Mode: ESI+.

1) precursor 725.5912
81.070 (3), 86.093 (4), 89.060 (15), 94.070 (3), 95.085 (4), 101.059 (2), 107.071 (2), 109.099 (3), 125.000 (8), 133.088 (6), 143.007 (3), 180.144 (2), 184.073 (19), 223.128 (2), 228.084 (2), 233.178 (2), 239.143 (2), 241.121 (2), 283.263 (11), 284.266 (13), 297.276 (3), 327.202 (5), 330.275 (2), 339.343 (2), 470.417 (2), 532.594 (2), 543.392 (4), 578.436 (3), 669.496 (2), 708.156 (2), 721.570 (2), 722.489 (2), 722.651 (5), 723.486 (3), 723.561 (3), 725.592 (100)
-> No confident match or formula. Elutes at 352 s.

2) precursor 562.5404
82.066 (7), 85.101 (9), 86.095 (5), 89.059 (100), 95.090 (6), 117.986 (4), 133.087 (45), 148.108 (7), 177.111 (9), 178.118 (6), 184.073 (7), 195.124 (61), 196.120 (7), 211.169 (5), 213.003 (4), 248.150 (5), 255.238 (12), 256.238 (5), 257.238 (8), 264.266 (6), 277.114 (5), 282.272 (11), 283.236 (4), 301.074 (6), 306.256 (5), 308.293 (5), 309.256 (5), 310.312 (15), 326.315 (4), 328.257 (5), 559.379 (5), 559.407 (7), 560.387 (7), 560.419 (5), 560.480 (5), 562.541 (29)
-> Unassigned. Elutes at 345 s.

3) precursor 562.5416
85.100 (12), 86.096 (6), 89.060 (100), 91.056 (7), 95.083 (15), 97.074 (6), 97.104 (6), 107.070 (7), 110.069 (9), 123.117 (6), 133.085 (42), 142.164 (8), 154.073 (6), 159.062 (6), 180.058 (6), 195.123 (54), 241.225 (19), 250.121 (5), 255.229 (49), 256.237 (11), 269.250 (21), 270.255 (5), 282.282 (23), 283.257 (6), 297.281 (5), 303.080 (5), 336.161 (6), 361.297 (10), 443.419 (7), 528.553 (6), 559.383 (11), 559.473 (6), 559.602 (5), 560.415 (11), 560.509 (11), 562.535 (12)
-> No annotation. Elutes at 348 s.

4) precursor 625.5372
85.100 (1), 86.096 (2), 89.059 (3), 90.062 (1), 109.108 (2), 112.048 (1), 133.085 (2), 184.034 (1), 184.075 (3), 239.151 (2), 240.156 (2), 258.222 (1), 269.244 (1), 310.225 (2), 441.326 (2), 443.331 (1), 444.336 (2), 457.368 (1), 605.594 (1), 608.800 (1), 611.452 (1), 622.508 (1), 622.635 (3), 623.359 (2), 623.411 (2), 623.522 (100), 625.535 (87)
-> Reads as inorganic or metal-containing ion. Elutes at 351 s.

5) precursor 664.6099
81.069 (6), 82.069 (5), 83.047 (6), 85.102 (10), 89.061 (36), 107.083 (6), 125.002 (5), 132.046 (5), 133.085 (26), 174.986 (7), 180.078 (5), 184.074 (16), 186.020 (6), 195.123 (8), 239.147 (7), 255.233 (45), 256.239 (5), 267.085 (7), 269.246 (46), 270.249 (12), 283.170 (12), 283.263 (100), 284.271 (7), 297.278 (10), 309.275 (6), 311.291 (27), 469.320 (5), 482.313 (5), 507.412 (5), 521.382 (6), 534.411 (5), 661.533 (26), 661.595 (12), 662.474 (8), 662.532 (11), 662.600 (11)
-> Unknown. Elutes at 348 s.

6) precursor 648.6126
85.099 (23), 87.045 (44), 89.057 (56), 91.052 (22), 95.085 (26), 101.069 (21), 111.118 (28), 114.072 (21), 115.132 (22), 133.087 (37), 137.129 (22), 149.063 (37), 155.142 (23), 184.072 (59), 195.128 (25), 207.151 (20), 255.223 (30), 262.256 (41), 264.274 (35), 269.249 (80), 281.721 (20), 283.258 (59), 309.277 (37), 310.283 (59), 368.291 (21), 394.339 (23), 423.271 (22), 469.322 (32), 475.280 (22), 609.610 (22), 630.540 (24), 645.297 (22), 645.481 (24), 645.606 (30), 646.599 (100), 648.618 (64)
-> No confident match or formula. Elutes at 352 s.

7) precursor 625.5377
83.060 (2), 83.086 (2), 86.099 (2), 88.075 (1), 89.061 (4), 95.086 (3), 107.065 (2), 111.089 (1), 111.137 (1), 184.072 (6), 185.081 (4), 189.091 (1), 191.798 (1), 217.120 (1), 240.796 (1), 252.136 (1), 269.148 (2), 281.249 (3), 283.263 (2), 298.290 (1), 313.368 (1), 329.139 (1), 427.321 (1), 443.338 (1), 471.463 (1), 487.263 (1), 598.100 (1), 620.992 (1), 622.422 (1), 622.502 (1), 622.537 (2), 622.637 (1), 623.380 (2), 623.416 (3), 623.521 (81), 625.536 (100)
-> Reads as inorganic or metal-containing ion. Elutes at 349 s.

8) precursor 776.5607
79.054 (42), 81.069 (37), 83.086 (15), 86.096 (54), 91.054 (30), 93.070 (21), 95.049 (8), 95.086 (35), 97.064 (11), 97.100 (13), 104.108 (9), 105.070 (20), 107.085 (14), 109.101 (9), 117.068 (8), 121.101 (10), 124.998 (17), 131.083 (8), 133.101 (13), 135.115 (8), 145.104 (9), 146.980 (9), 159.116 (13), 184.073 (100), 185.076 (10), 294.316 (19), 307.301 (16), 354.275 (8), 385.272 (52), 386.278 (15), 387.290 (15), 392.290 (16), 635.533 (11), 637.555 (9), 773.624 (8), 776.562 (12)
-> Tentative composition C45H79NO7P+. Elutes at 349 s.
Fragment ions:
  79.054 C6H7+
  81.069 C6H9+
  83.086 C6H11+
  86.096 C5H12N+
  91.054 C7H7+
  93.070 C7H9+
  95.049 C6H7O+
  95.086 C7H11+
  97.064 C6H9O+
  97.100 C7H13+
  104.108 C5H14NO+
  105.070 C8H9+
  107.085 C8H11+
  109.101 C8H13+
  117.068 C9H9+
  121.101 C9H13+
  124.998 C2H6O4P+
  133.101 C10H13+
  135.115 C10H15+
  159.116 C12H15+
  184.073 C5H15NO4P+
  294.316 C20H40N+
  307.301 C21H39O+
  354.275 C17H41NO4P+
  387.290 C25H39O3+
  392.290 C20H43NO4P+
  637.555 C43H73O3+
  776.562 C45H79NO7P+ (precursor)

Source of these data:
MS platform: maXis
Preparation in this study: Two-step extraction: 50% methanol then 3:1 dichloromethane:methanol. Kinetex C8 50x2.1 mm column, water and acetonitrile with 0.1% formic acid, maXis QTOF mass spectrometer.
Run type: pooled QC
Title: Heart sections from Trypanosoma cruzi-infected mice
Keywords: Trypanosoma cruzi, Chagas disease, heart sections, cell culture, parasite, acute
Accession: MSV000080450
